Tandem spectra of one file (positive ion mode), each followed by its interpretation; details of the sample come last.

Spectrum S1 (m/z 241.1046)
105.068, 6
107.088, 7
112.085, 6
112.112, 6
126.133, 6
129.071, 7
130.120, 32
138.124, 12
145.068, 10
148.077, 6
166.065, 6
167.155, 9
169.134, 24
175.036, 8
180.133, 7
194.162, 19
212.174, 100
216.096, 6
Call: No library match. No formula scored well. Eluted at 197 s.

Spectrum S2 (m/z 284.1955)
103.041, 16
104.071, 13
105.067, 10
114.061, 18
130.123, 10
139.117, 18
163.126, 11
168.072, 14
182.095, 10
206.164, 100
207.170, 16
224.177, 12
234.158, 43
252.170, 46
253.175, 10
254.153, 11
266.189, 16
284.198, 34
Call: Composition C14H26N3O3+; not identified further. This scan alone may not settle the call. Confidence 0.94. Eluted at 197 s.
Peaks: 104.071: C4H10NO2+; 130.123: C7H16NO+; 206.164: C12H20N3+ (C2H6O3 lost); 234.158: C13H20N3O+ (CH6O2 lost); 252.170: C13H22N3O2+ (CH4O lost); 284.198: C14H26N3O3+ precursor

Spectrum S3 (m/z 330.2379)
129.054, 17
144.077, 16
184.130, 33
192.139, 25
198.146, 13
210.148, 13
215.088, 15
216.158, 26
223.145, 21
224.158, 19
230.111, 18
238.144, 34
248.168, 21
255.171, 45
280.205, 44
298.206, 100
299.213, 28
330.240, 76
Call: Composition C16H32N3O4+; not identified further. This scan alone may not settle the call. Eluted at 222 s.

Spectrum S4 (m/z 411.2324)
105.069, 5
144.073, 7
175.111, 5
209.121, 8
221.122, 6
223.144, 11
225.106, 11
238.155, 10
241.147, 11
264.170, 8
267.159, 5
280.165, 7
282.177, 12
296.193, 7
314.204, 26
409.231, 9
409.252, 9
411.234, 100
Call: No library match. No formula scored well. Eluted at 275 s.

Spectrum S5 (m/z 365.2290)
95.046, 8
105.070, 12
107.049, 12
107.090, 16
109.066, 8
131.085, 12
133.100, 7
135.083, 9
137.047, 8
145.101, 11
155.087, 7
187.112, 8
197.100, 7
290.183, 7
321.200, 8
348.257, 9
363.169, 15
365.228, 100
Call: Tentative composition C21H33O5+. This scan alone may not settle the call. Eluted at 278 s.

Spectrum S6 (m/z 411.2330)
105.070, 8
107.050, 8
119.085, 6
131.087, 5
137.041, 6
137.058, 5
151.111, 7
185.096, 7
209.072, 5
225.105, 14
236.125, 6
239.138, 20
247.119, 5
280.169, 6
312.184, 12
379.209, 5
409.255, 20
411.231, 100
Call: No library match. No formula scored well. Neutral losses: CH4O to 379.209. Small ions: 105.070 C8H9+. Eluted at 278 s.

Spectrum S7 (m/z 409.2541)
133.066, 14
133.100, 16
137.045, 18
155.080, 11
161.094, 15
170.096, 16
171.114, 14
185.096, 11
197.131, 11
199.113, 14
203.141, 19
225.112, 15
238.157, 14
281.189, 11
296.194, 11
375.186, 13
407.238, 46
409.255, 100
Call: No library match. No formula scored well. Small ions: 170.096 C12H12N+. Eluted at 288 s.

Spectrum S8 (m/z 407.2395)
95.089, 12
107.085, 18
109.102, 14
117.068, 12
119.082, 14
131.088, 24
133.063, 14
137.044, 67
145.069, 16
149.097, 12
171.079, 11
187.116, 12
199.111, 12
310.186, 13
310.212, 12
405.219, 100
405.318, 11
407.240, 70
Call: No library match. No formula scored well. Small ions: 109.102 C8H13+, 107.085 C8H11+. Eluted at 294 s.

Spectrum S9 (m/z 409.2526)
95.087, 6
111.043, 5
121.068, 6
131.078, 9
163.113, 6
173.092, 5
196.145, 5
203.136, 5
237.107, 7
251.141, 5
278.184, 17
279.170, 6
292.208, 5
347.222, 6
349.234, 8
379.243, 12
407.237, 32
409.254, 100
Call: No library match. No formula scored well. Neutral losses: CH2O to 379.243, C2H4O2 to 349.234. Small ions: 95.087 C7H11+. Eluted at 298 s.

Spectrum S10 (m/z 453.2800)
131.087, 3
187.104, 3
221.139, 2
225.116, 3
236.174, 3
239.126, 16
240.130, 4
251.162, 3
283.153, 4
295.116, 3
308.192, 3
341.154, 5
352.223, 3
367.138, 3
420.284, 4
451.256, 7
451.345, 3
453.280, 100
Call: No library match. No formula scored well. Eluted at 307 s.

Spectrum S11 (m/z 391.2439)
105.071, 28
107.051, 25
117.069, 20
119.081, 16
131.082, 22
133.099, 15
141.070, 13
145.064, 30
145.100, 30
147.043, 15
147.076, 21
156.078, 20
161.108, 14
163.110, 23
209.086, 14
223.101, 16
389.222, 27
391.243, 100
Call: Tentative composition C21H36NaO5+. Another ion of the same compound would help confirm this. Confidence 0.88. Eluted at 313 s.
Peaks: 105.071: C8H9+; 117.069: C9H9+; 141.070: C11H9+; 145.064: C10H9O+; 163.110: C9H16NaO+; 391.243: C21H36NaO5+ precursor

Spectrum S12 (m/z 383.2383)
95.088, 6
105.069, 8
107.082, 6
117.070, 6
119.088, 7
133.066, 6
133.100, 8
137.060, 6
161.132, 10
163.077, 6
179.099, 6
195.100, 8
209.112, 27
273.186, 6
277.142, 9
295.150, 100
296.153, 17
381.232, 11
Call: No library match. No formula scored well. Small ions: 117.070 C9H9+. Eluted at 314 s.

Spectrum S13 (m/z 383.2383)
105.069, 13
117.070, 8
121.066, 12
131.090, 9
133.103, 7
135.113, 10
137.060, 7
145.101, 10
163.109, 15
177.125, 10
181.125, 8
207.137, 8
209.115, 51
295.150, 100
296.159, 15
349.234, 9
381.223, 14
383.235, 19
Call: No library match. No formula scored well. Eluted at 316 s.

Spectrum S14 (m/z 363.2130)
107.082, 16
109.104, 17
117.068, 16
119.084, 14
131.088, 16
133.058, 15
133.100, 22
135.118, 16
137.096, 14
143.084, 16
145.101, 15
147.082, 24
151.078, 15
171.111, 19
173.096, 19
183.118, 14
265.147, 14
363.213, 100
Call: Tentative composition C21H31O5+. Eluted at 322 s.

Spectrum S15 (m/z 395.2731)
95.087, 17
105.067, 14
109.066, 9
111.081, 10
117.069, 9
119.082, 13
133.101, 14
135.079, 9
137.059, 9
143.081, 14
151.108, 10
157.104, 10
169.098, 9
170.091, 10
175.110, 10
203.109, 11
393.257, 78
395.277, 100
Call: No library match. No formula scored well. Small ions: 133.101 C10H13+, 109.066 C7H9O+, 95.087 C7H11+. Eluted at 325 s.

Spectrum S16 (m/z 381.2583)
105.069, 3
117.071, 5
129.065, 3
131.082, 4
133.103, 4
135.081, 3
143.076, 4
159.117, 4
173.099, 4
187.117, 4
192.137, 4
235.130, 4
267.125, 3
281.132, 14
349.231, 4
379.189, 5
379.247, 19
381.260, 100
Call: Tentative composition C20H38NaO5+. Another ion of the same compound would help confirm this. Eluted at 332 s.

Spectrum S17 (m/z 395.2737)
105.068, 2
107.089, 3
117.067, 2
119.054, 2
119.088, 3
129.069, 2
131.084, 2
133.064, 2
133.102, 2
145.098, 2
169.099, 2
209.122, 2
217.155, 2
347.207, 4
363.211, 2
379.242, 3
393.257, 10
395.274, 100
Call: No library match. No formula scored well. Eluted at 335 s.

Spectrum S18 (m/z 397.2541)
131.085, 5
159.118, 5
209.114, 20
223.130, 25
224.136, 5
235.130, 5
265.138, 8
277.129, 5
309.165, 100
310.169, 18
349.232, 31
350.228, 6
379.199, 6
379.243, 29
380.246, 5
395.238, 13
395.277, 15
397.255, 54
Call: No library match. No formula scored well. Neutral losses: H2O to 379.243. Eluted at 346 s.

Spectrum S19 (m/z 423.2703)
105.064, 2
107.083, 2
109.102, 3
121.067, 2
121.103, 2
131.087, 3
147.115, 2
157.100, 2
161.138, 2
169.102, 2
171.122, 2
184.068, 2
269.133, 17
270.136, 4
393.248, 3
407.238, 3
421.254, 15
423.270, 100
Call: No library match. No formula scored well. Small ions: 109.102 C8H13+. Eluted at 351 s.

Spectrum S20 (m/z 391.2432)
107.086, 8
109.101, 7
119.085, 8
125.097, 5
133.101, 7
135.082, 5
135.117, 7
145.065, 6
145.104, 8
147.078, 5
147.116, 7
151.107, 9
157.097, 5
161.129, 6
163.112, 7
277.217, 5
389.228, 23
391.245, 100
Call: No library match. No formula scored well. Small ions: 135.117 C10H15+, 125.097 C8H13O+, 107.086 C8H11+. Eluted at 353 s.

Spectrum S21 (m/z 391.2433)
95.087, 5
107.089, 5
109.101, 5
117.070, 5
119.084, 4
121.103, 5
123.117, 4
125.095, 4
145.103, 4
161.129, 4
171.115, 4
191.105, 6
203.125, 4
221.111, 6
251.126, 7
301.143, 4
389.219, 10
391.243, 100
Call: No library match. No formula scored well. Small ions: 123.117 C9H15+, 121.103 C9H13+, 117.070 C9H9+, 109.101 C8H13+. Eluted at 358 s.

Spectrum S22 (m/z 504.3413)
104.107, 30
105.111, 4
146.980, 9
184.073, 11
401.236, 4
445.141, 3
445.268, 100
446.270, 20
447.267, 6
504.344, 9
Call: A weak lead: LPC O-16:0, C24H52NO6P, [M+Na]+. Confidence 0.61. Eluted at 363 s.
Peaks: 104.107: C5H14NO+; 146.980: C2H5NaO4P+; 445.268: C21H43NaO6P+ (C3H9N lost); 504.344: C24H52NNaO6P+ precursor

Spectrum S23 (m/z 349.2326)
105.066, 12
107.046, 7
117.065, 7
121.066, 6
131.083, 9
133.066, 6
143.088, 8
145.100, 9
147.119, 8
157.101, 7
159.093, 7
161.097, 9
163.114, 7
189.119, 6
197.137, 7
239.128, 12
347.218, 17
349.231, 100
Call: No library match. Formula candidates: C16H33N2O6+ 0.12. Small ions: 157.101 C12H13+. Eluted at 366 s.

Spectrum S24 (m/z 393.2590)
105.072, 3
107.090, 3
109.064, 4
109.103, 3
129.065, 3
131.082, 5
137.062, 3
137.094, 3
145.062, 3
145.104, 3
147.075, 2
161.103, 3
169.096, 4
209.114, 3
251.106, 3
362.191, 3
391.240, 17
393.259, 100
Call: Tentative composition C21H38NaO5+. Another ion of the same compound would help confirm this. Eluted at 368 s.

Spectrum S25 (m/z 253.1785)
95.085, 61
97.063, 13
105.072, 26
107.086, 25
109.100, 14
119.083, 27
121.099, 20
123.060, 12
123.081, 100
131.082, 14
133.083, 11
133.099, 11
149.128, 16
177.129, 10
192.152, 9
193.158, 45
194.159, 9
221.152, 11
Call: Likely formula C15H24O3 ([M+H]+, ion C15H25O3+). Confidence 0.71. Eluted at 368 s.
Candidates for C15H24O3 [M+H]+, with the chance of each: 1-(2,6,6-trimethyl-3-oxocyclohexen-1-yl)butan-2-yl acetate, CCC(CC1=C(C)C(=O)CCC1(C)C)OC(C)=O, p=7%; Pestabacillin B, CC1=CC(=O)CC(C)(C)C1CCC(C)CC(=O)O, p=4%; something else, p=89%
Peaks: 95.085: C7H11+; 97.063: C6H9O+; 107.086: C8H11+; 109.100: C8H13+; 123.081: C8H11O+; 177.129: C12H17O+ (C3H8O2 lost); 193.158: C13H21O+ (C2H4O2 lost); 221.152: C14H21O2+ (CH4O lost)

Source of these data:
Source given for the study: animalia
MS platform: maXis
Preparation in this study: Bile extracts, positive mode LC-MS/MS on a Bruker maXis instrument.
Method: positive mode LC-MS/MS, maXis
Material: bile
Project: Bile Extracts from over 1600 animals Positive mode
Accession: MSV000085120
